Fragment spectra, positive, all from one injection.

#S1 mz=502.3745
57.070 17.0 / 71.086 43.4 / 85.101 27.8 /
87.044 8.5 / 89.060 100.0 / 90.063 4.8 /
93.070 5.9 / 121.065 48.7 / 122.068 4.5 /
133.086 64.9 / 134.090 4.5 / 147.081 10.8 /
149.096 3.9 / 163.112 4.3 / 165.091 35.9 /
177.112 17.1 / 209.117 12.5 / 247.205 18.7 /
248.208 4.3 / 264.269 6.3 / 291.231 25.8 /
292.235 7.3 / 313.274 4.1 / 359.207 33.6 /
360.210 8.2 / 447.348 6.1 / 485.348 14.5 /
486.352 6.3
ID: Fragment formulas: 359.207 C18H31O7+, 165.091 C10H13O2+, 121.065 C8H9O+, 71.086 C5H11+. Tentatively CCCCCCCCCc1ccc(OCCOCCOCCOCCOCCOCCO)cc1 or a related isomer (C27H48O7, [M+NH4]+). Likely class: Benzene and substituted derivatives. Retention 5.5 min.
Candidates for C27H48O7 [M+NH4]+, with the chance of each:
- CCCCCCC(C)(C)c1ccc(OCCOCCOCCOCCOCCOCCO)cc1: 21%
- CCCCCCCCCc1ccc(OCCOCCOCCOCCOCCOCCO)cc1: 14%
- not listed: 65%

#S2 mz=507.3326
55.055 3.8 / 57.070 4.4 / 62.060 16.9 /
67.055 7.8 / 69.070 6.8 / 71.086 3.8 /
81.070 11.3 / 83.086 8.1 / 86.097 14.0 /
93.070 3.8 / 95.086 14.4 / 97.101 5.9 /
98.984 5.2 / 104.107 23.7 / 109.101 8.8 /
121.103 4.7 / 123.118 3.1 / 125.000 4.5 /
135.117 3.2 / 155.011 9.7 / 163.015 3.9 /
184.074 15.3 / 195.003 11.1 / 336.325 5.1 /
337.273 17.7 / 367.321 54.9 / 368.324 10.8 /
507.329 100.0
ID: By mass alone: 104.107 C5H14NO+, 95.086 C7H11+, 62.060 C2H8NO+. Retention 5.5 min.

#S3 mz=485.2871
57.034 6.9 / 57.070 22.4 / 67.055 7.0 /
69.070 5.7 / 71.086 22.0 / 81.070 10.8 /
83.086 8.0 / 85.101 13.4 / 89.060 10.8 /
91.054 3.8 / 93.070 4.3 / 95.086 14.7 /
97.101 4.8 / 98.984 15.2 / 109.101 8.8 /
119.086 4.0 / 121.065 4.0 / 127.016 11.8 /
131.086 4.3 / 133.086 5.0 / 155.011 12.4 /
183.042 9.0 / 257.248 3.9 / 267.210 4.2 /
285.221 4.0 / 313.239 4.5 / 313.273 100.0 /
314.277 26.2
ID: Fragment formulas: 313.273 C19H37O3+, 98.984 H4O4P+, 95.086 C7H11+, 85.101 C6H13+, 71.086 C5H11+, 57.070 C4H9+. Tentatively the lipid LPG 16:0 (C22H45O9P, [M+H]+). Retention 5.5 min.

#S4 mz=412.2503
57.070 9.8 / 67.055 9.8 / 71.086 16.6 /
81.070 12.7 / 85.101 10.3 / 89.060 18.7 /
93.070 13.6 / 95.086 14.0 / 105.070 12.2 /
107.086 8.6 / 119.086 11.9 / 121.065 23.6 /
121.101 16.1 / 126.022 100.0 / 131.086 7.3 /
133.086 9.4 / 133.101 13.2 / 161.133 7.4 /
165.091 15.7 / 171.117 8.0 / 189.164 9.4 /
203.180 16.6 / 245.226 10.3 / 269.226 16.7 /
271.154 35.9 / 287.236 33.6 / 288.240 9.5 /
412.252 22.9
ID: Fragments: 287.236 C20H31O+, 126.022 C2H8NO3S+, 121.065 C8H9O+. Tentatively the lipid FA 20:4 amide of taurine (C22H37NO4S, [M+H]+). Retention 5.5 min.

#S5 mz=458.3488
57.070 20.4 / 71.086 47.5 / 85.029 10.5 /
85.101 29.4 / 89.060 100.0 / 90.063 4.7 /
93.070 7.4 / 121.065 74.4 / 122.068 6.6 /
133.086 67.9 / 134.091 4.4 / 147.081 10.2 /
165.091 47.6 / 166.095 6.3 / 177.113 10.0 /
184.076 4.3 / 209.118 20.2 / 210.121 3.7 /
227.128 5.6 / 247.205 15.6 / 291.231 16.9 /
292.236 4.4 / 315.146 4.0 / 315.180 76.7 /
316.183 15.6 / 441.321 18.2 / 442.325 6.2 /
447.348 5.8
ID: Fragments: 315.180 C16H27O6+, 121.065 C8H9O+. Tentatively CCCCCCCCCc1ccc(OCCOCCOCCOCCOCCO)cc1 or a related isomer (C25H44O6, [M+NH4]+). Retention 5.5 min.
Candidates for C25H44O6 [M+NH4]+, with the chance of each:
- CCCCCCC(C)(C)c1ccc(OCCOCCOCCOCCOCCO)cc1: 28%
- CCCCCCCCCc1ccc(OCCOCCOCCOCCOCCO)cc1: 14%
- not listed: 58%

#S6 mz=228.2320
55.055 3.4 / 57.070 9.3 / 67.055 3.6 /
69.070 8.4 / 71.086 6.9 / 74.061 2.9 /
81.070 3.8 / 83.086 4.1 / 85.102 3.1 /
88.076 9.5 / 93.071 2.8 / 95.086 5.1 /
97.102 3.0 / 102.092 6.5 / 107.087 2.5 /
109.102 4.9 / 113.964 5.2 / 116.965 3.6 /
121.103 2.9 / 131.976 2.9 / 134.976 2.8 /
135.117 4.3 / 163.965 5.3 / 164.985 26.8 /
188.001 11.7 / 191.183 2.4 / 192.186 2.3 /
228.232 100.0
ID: Peaks explained: 88.076 C4H10NO+, 69.070 C5H9+, 57.070 C4H9+. Ion formula C14H30NO+; adduct and structure open. Retention 5.5 min.

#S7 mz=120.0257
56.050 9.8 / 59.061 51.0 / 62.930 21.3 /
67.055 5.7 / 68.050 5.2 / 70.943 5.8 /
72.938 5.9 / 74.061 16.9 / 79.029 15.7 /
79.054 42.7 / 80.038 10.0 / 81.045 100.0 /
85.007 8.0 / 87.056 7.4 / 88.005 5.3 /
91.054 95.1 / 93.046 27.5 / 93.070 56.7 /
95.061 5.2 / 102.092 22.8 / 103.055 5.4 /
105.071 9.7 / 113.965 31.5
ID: Unknown. Retention 5.5 min.

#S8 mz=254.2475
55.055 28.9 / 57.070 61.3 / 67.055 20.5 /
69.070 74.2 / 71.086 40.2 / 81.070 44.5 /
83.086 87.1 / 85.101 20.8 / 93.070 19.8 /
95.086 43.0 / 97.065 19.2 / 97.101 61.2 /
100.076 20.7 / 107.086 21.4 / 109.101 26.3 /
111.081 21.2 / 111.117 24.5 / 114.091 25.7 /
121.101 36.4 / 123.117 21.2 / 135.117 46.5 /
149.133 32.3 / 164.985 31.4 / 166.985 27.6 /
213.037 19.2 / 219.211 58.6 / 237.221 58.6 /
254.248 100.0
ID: Fragments: 237.221 C16H29O+, 219.211 C16H27+, 97.101 C7H13+, 83.086 C6H11+, 69.070 C5H9+, 57.070 C4H9+. Likely formula C16H31NO ([M+H]+, ion C16H32NO+). Retention 5.5 min.

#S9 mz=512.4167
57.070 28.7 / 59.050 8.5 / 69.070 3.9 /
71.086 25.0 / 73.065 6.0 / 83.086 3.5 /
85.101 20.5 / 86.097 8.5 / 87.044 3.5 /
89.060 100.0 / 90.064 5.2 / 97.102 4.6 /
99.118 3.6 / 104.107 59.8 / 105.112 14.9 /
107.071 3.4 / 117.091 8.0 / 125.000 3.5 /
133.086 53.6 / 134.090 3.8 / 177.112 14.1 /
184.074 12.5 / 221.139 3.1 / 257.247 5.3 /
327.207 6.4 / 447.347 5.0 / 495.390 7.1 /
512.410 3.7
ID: Ion formula probably C26H58NO8+. Likely class: Organooxygen compounds. A better scan would help confirm this. Retention 5.5 min.

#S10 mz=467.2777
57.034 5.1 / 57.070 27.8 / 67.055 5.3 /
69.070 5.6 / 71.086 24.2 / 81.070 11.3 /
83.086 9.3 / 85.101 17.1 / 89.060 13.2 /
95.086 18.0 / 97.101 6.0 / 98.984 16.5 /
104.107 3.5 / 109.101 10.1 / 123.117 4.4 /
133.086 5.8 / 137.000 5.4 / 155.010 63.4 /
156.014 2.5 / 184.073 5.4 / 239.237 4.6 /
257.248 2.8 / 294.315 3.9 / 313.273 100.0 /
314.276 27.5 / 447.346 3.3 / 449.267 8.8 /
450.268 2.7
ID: Peaks explained: 313.273 C19H37O3+, 155.010 C3H8O5P+, 57.070 C4H9+. Ion formula probably C22H44O8P+. Likely class: Glycerophospholipids. Retention 5.6 min.

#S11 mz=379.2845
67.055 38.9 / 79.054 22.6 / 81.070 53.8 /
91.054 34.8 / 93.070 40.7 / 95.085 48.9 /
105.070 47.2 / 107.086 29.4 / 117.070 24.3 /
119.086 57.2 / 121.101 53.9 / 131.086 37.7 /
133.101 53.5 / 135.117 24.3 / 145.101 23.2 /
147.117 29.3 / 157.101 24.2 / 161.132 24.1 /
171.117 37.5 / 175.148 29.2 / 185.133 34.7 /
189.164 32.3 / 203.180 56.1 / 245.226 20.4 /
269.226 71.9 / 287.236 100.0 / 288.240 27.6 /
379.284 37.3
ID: Likely formula C23H38O4 ([M+H]+, ion C23H39O4+). Likely class: Glycerolipids. Retention 5.6 min.

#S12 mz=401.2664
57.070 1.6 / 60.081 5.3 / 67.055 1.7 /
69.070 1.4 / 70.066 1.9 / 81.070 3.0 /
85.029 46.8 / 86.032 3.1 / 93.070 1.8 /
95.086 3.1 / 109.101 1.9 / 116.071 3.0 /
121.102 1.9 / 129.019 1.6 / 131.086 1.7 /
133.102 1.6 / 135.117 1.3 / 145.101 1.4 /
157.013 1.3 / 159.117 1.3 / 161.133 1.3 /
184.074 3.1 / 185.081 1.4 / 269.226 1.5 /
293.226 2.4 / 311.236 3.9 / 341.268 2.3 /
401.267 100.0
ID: Ion formula probably C23H38NaO4+. Another ion of the same compound would help confirm this. Retention 5.6 min.

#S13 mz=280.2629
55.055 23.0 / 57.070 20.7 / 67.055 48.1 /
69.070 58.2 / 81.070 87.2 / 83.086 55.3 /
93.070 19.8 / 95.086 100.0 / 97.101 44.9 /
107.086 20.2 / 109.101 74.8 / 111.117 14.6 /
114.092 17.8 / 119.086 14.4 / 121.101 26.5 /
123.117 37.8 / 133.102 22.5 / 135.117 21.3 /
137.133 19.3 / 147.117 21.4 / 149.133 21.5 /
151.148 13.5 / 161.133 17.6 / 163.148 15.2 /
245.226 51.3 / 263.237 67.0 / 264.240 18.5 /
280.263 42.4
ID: Peaks explained: 109.101 C8H13+, 95.086 C7H11+, 81.070 C6H9+. Tentatively the lipid FA 18:2 amide (C18H33NO, [M+H]+). Retention 5.6 min.

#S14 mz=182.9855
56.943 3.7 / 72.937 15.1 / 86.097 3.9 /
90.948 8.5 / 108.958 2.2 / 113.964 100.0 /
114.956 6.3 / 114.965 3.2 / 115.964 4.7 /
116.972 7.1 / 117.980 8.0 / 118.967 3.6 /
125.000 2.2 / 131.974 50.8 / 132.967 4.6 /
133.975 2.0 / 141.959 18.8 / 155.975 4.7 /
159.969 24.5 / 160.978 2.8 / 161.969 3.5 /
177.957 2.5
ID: Likely inorganic or metal-containing ion. Retention 5.6 min.

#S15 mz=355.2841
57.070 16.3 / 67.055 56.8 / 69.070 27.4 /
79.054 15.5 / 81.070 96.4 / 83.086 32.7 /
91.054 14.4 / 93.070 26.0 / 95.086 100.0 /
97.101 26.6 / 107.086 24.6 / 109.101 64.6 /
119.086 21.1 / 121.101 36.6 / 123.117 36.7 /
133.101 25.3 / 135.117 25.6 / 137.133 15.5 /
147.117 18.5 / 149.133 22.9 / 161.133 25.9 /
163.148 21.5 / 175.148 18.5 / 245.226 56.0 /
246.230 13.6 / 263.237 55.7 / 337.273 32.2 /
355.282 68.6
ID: Main product ions: 263.237 C18H31O+, 245.226 C18H29+, 109.101 C8H13+, 95.086 C7H11+, 81.070 C6H9+, 67.055 C5H7+. Likely formula C21H38O4 ([M+H]+, ion C21H39O4+). Retention 5.6 min.

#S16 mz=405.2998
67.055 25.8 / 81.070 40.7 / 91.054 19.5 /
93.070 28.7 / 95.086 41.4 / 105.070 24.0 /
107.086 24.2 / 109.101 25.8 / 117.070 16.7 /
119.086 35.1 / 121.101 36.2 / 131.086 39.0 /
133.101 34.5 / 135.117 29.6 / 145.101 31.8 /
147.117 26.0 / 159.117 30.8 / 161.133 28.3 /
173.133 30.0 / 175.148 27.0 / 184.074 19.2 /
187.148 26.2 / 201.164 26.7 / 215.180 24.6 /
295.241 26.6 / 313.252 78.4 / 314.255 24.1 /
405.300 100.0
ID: Likely formula C25H40O4 ([M+H]+, ion C25H41O4+). Likely class: Glycerolipids. Retention 5.6 min.

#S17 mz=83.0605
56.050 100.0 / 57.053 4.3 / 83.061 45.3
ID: Likely formula C4H6N2 ([M+H]+, ion C4H7N2+). Retention 5.6 min.
Candidates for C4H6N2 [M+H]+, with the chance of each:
- Fomepizole, Cc1cn[nH]c1: 39%
- 4-methylimidazole, Cc1cnc[nH]1: 9%
- not listed: 52%

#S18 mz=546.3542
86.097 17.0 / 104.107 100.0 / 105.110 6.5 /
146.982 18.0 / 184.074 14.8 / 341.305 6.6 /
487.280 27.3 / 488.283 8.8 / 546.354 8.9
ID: Main product ions: 487.280 C23H45NaO7P+, 146.982 C2H5NaO4P+, 104.107 C5H14NO+. Likely formula C26H54NO7P ([M+Na]+, ion C26H54NNaO7P+). Retention 5.6 min.

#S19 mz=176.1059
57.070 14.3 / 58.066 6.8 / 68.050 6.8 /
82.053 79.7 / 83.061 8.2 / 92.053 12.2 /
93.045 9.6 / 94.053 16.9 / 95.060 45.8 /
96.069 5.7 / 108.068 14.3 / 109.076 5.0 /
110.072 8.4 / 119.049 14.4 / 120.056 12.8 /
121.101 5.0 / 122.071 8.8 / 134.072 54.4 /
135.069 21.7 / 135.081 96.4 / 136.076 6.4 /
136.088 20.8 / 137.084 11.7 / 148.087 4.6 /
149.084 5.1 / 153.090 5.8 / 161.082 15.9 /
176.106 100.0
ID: Ion formula probably C11H14NO+. Another ion of the same compound would help confirm this. Retention 5.7 min.

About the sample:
Species: Mus musculus
Mass spectrometer: Q-Exactive
Preparation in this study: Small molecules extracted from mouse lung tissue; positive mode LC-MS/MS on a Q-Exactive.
Method: positive mode LC-MS/MS, Q-Exactive
Material: lung tissue
Genotype: LDLR knockout
Medium: high-fat diet
Data set: Mouse Lung Tissue Extract
Tags: Mouse, Lung
Repository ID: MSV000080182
